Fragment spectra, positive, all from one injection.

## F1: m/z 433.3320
strong (>30%): 149.0235 [C8H5O3+] 433.3327 [C27H45O4+ precursor]
medium (5-30%): 57.0735 71.0878 85.1016 [C6H13+] 127.1488 [C9H19+] 141.1654 275.1637 [C17H23O3+ (C10H22O lost)] 289.1789 [C18H25O3+ (C9H20O lost)] 293.1722
weak (<5%): 167.0329 307.1966 416.2088
Ion C27H45O4+, likely [M+H]+ of C27H44O4; structure open. A better scan would help confirm this. (p = 0.91). tR 5.0 min.

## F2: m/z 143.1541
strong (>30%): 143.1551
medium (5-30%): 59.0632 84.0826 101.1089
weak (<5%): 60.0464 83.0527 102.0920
Tentative composition C8H19N2+. This ion alone may not settle the call. tR 5.0 min.

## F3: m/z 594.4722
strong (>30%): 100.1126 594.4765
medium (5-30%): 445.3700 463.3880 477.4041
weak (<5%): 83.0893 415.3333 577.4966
Candidate ion formulas, none certain: C35H64NO6+, score 0.51. Small ions: 100.1126 C6H14N+. tR 5.0 min.

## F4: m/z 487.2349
strong (>30%): 417.1586 [C19H31O6P2+ (C5H10 lost)] 487.2386 [C24H41O6P2+ precursor]
medium (5-30%): 97.0768 147.0204 [C5H8O3P+] 165.0315 229.0039 361.0962 [C15H23O6P2+ (C9H18 lost)] 445.3751
weak (<5%): 305.0344 [C11H15O6P2+ (C13H26 lost)]
Ion C24H41O6P2+, likely [M+H]+ of C24H40O6P2; structure open. (p = 0.76). tR 5.1 min.
Structure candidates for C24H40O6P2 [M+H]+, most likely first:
  20% CC(C)(C)COP1OCC2(CO1)COP(Oc1ccc(C(C)(C)C)cc1C(C)(C)C)OC2 (in silico)
  80% none of these

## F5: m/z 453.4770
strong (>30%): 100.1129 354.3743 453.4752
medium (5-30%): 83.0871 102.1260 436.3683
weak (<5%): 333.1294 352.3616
Candidate ion formulas, none certain: C29H61N2O+, score 0.37. Small ions: 100.1129 C6H14N+. tR 5.0 min.

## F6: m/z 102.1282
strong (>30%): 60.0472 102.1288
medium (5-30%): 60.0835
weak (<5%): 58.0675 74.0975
Tentative composition C6H16N+. tR 5.0 min.

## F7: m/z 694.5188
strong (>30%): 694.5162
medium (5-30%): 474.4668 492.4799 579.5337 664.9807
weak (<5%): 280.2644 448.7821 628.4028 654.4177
Candidate ion formulas, none certain: C38H73NNaO8+, score 0.14. tR 5.1 min.

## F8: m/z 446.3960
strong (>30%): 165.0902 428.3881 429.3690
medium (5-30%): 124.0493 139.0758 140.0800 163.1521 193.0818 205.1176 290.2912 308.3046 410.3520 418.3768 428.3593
Losses from the precursor: NH3 to 429.3690, H2O to 428.3881. tR 5.0 min.

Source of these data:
Source: Homo sapiens
Material: plasma
Clinical group: healthy control
Treatment: peak exercise
Method: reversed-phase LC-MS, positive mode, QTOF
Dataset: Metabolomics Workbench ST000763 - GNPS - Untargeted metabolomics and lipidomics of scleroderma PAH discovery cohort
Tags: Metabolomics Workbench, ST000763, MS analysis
